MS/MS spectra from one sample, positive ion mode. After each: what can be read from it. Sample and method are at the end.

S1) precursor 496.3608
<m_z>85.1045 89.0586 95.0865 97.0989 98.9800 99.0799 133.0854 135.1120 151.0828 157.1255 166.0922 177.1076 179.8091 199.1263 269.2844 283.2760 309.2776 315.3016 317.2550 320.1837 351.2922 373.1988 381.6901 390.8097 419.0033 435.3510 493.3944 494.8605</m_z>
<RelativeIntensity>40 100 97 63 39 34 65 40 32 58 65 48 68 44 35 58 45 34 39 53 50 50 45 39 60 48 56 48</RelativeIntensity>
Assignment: Tentative composition C28H50NO6+. A better scan would help confirm this. Eluted at 7.6 min.

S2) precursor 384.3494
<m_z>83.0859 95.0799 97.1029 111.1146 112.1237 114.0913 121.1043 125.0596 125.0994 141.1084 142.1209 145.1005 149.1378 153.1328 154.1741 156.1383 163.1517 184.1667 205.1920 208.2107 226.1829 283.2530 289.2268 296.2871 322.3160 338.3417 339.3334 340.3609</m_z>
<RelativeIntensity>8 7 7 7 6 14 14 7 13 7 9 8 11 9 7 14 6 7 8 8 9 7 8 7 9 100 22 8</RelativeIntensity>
<assignment>"C6H11+" "" "" "" "" "C6H12NO+" "" "C7H9O2+" "" "" "" "C11H13+" "" "" "" "C9H18NO+" "" "" "" "" "" "" "" "" "" "C22H44NO+" "" ""</assignment>
Assignment: Composition C23H46NO3+; not identified further. A better scan would help confirm this. Eluted at 7.7 min.

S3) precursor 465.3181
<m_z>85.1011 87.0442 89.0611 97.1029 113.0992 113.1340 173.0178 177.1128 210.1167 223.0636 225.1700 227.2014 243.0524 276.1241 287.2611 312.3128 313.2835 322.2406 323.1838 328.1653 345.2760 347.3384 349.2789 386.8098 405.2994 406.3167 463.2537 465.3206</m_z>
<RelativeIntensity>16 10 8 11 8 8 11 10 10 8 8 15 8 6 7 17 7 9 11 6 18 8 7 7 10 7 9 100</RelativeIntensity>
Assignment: Tentative composition C25H46NaO6+. A better scan would help confirm this. Eluted at 7.7 min.

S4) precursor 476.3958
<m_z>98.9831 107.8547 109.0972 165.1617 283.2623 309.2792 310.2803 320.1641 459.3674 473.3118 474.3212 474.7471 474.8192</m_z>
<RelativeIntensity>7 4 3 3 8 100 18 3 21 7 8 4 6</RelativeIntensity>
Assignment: Composition C26H54NO6+; not identified further. Some main peaks are unassigned, so the spectrum may be mixed. Eluted at 7.7 min.

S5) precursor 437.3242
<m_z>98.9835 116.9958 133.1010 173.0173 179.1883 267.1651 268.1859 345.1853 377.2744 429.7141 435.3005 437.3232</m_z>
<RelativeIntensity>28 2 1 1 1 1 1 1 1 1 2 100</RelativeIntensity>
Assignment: Tentative composition C24H46NaO5+. Another ion of the same compound would help confirm this. Eluted at 7.7 min.

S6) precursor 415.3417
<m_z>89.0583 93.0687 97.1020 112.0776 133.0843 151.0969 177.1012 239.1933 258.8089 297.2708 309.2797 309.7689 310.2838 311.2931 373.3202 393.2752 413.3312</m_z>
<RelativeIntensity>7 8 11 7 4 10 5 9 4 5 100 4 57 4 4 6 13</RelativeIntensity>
<assignment>"" "C7H9+" "C7H13+" "" "" "C6H15O4+" "" "" "" "" "C20H37O2+" "" "" "C20H39O2+" "" "" ""</assignment>
Assignment: [M+H]+ of C24H46O5; a weak lead is 2-[2-(2-hydroxyethoxy)ethoxy]ethyl (Z)-octadec-9-enoate, CCCCCCCCC=CCCCCCCCC(=O)OCCOCCOCCO or something close to it. Eluted at 7.7 min.
Possible structures for C24H46O5 [M+H]+ (probability): 0.62 2-[2-(2-hydroxyethoxy)ethoxy]ethyl (Z)-octadec-9-enoate, CCCCCCCCC=CCCCCCCCC(=O)OCCOCCOCCO; 0.38 not listed

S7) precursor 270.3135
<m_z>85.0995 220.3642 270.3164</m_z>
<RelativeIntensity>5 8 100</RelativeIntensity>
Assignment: Tentative composition C18H40N+. A better scan would help confirm this. Eluted at 7.8 min.

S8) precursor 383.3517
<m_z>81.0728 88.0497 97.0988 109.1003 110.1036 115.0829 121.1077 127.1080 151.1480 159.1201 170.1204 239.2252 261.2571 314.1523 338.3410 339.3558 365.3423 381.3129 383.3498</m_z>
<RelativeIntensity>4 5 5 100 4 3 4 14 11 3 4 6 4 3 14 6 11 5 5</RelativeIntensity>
<assignment>"" "" "" "C8H13+" "" "" "" "" "C11H19+" "" "" "" "" "" "" "" "C24H45O2+" "" "C24H47O3+ (precursor)"</assignment>
Assignment: Ion C24H47O3+, likely [M+H]+ of C24H46O3; structure open. A better scan would help confirm this. Eluted at 7.8 min.

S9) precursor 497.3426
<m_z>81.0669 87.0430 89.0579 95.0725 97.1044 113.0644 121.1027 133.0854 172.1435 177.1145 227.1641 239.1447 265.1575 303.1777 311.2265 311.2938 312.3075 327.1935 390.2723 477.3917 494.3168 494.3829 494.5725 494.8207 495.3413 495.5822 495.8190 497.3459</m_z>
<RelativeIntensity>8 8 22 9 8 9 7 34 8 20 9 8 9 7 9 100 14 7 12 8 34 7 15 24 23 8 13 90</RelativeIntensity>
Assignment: Tentative composition C26H50NaO7+. Another ion of the same compound would help confirm this. Eluted at 7.8 min.

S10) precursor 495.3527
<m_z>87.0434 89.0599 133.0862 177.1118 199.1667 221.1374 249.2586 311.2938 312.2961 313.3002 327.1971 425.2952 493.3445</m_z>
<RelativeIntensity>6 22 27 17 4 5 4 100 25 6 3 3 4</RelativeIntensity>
<assignment>"C4H7O2+" "" "" "" "" "" "C18H33+" "C20H39O2+" "" "" "" "" ""</assignment>
Assignment: Tentative composition C24H52N2O6P+. A better scan would help confirm this. Eluted at 7.9 min.

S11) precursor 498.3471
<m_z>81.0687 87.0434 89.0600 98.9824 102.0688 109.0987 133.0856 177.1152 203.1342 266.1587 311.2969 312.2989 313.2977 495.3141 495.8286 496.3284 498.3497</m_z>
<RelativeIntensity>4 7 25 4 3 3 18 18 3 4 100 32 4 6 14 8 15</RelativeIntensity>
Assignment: Low-mass fragments fit 89.0600 C4H9O2+, 87.0434 C4H7O2+. Possible markers: 89.0600 (polyethylene glycol unit). Eluted at 7.9 min.

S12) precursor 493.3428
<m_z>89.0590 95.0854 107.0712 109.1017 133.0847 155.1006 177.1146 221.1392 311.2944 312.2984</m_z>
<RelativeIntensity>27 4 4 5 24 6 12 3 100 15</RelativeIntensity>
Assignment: Low-mass fragments fit 109.1017 C8H13+, 89.0590 C4H9O2+. Possible markers: 89.0590 (polyethylene glycol unit). Eluted at 7.9 min.

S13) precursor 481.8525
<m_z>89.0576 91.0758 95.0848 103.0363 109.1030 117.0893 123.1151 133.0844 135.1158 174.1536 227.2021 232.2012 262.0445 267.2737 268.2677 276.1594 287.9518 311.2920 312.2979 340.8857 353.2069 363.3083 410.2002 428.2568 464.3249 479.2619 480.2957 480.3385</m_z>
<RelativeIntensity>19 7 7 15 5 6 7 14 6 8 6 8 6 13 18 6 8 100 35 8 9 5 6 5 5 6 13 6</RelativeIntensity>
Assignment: Low-mass fragments fit 135.1158 C10H15+, 95.0848 C7H11+, 91.0758 C4H11O2+. Eluted at 7.9 min.

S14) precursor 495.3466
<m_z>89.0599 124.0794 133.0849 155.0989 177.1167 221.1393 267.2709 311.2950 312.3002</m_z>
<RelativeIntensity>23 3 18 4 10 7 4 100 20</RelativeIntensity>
<assignment>"" "" "" "" "" "" "" "C20H39O2+" ""</assignment>
Assignment: Tentative composition C32H47O4+. A better scan would help confirm this. Eluted at 7.9 min.

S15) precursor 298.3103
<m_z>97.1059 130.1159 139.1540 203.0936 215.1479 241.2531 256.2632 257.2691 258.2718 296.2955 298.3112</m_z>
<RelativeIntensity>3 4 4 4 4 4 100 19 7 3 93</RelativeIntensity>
<assignment>"" "" "" "" "" "" "C16H34NO+" "" "" "" "C19H40NO+ (precursor)"</assignment>
Assignment: Ion C19H40NO+, likely [M+H]+ of C19H39NO; structure open. A better scan would help confirm this. Eluted at 7.9 min.
Possible structures for C19H39NO [M+H]+ (probability): 0.24 Hexadecanoic acid propylamide, CCCCCCCCCCCCCCCC(=O)NCCC; 0.05 Palmitoylisopropylamide, CCCCCCCCCCCCCCCC(=O)NC(C)C; 0.71 not listed

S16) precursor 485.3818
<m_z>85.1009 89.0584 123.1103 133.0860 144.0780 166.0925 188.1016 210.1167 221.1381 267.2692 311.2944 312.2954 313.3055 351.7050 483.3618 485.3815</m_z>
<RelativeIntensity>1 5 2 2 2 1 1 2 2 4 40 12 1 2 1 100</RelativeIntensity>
<assignment>"" "" "" "" "" "" "" "" "" "C18H35O+" "C20H39O2+" "" "" "" "" "C28H53O6+ (precursor)"</assignment>
Assignment: Tentative composition C28H53O6+. A better scan would help confirm this. Eluted at 7.9 min.
Possible structures for C28H52O6 [M+H]+ (probability): 0.20 C=C(C)C(=O)OCCOCCOCCOC(=O)CCCCCCCCCCCCCCCCC; 0.80 not listed

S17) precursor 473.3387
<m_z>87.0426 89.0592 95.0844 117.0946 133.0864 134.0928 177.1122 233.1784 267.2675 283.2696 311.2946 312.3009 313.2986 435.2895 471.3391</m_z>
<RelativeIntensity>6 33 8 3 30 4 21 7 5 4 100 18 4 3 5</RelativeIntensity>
<assignment>"" "" "C7H11+" "" "" "" "" "" "C18H35O+" "" "C20H39O2+" "" "" "" ""</assignment>
Assignment: Tentative composition C28H45N2O4+. A better scan would help confirm this. Eluted at 7.9 min.

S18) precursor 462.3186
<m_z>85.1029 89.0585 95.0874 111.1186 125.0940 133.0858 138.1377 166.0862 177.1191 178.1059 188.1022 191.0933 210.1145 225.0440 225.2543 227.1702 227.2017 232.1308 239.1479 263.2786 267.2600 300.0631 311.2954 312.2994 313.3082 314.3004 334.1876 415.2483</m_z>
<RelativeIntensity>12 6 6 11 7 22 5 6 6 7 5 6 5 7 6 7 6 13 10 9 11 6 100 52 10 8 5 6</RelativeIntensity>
<assignment>"" "" "" "" "" "" "" "C9H12NO2+" "" "C7H16NO4+" "" "" "" "" "" "" "" "" "" "" "" "" "C20H39O2+" "" "" "" "" ""</assignment>
Assignment: Tentative composition C27H44NO5+. A better scan would help confirm this. Eluted at 7.9 min.
Possible structures for C27H40O5 [M+NH4]+ (probability): 0.10 CC1CCC2(OC1)OC1CC3C4CCC5CC(O)CCC5(C)C4C(=O)C(=O)C3(C)C1C2C; 0.07 CC1COC2(OC3CC4C5CCC6CC(O)CCC6(C)C5CC(=O)C4(C)C3C2C)C(=O)C1; 0.03 Nummularogenin, CC1CCC2(OC1)OC1CC3C4CCC5CC(O)C(=O)CC5(C)C4CC(=O)C3(C)C1C2C; 0.80 not listed

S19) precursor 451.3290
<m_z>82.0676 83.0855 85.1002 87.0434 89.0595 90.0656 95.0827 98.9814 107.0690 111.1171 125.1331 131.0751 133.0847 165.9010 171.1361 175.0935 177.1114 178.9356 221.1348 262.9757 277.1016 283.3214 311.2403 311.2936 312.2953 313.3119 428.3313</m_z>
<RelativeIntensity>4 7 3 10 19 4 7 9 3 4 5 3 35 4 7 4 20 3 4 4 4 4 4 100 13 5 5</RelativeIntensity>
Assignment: Low-mass fragments fit 89.0595 C4H9O2+, 87.0434 C4H7O2+, 83.0855 C6H11+. Possible markers: 89.0595 (polyethylene glycol unit). Formula candidates: C23H47O8+ (score 0.09, explains 55%). Eluted at 7.9 min.

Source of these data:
Organism or sample type: Homo sapiens
Instrument: maXis
Study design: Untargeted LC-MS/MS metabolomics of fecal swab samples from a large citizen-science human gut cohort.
Material: feces
Extract: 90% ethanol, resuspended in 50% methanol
Clinical group: unhealthy (not otherwise specified)
Study: AmericanGut3K dataset
Repository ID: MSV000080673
